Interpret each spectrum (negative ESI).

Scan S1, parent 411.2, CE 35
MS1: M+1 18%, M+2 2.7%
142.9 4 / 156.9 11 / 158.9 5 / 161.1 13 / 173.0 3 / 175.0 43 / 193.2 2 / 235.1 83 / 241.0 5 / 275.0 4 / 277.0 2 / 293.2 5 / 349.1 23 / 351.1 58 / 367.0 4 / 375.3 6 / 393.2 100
The ion is C16H27O12-. A better scan would help confirm this. Retention time: 30.5 min.

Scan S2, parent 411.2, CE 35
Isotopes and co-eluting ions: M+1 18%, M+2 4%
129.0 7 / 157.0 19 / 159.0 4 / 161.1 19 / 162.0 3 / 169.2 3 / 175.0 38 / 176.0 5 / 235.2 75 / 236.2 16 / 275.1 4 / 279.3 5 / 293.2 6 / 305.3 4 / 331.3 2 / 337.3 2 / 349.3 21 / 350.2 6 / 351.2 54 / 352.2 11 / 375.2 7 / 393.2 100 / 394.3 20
The ion is C16H27O12-. A better scan would help confirm this. Retention time: 30.7 min.

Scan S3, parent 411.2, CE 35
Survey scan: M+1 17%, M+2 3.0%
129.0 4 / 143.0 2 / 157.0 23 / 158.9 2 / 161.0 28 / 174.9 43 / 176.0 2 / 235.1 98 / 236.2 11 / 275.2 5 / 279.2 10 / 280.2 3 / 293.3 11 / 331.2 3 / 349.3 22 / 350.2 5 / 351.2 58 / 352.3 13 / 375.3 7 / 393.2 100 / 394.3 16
The ion is C16H27O12-. A better scan would help confirm this. Retention time: 30.7 min.

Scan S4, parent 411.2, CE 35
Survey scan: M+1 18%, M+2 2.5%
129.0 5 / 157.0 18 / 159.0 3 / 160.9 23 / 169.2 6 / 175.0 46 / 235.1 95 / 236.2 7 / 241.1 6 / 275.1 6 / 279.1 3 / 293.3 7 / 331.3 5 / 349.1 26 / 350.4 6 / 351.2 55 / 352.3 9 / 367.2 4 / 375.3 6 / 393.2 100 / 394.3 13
The ion is C16H27O12-. A better scan would help confirm this. Retention time: 30.8 min.

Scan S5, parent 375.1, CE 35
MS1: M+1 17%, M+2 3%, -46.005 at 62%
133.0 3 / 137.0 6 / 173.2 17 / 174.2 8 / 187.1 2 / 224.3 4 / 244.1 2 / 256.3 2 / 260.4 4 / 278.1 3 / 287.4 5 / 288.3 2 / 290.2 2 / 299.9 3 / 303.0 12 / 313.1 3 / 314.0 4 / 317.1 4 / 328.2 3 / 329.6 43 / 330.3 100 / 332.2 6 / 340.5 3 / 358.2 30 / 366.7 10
Ion formula probably C15H19O11-. Another ion of the same compound would help confirm this. Retention time: 30.9 min.

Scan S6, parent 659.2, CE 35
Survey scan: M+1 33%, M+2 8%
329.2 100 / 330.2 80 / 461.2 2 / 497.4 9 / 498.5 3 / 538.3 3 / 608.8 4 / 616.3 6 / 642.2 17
Ion formula probably C28H35O18-. A better scan would help confirm this. Estimated probability 0.72. Retention time: 30.9 min.

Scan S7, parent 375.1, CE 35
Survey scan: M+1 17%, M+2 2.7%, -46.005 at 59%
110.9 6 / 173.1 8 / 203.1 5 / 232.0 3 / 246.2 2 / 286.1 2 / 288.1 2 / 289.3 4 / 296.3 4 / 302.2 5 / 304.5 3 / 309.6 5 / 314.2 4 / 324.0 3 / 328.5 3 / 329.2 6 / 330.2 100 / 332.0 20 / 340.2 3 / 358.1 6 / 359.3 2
Ion formula probably C15H19O11-. Another ion of the same compound would help confirm this. Retention time: 31.0 min.

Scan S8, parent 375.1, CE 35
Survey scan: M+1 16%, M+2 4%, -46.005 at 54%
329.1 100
Ion formula probably C15H19O11-. Another ion of the same compound would help confirm this. Retention time: 31.0 min.

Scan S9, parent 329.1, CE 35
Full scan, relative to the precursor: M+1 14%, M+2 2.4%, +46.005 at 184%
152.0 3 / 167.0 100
Ion formula probably C14H17O9-. Possibly formed in the source. Retention time: 31.0 min.

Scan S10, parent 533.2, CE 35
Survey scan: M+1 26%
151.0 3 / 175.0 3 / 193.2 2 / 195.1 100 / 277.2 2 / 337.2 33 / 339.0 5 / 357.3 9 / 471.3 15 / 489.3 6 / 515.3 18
The ion is C22H29O15-. A better scan would help confirm this. Retention time: 31.2 min.

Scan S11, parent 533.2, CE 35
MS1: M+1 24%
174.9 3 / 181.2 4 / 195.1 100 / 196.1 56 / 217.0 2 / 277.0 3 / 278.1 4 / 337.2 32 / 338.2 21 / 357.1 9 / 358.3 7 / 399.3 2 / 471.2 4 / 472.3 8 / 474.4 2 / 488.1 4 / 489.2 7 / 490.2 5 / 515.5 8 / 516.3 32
The ion is C22H29O15-. A better scan would help confirm this. Retention time: 31.3 min.

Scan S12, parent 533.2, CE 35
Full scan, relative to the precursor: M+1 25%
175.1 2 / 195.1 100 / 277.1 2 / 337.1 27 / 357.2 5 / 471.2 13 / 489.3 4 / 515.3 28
The ion is C22H29O15-. A better scan would help confirm this. Retention time: 31.3 min.

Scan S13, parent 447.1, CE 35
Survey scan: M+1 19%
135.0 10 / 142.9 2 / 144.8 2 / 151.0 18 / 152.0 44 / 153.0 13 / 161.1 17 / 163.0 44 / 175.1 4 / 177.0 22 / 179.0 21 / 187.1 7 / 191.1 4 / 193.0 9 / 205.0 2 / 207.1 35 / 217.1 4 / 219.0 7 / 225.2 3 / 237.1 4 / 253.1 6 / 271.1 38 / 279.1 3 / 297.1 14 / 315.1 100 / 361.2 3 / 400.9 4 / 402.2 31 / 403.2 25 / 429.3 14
The ion is C18H23O13-. A better scan would help confirm this. Retention time: 31.3 min.

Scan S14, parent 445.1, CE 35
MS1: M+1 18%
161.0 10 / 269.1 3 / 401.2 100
Ion formula probably C19H25O12-. A better scan would help confirm this. Retention time: 31.4 min.

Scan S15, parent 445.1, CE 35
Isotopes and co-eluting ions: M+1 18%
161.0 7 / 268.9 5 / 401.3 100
Ion formula probably C19H25O12-. A better scan would help confirm this. Retention time: 31.5 min.

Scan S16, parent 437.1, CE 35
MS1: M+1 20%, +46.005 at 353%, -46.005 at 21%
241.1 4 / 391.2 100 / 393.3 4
Ion formula probably C17H25O13-. A better scan would help confirm this. Retention time: 31.5 min.

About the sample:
Listed for the study as a whole: Petroselinum crispum, blank sample
MS platform: LTQ-FT (Thermo Fisher Scientific)
Sample metadata: tissue: root; treatment: cultivation shelf grown; cultivar: Paramount; organism: Petroselinum crispum
Data set: LC-MS analysis of parsley
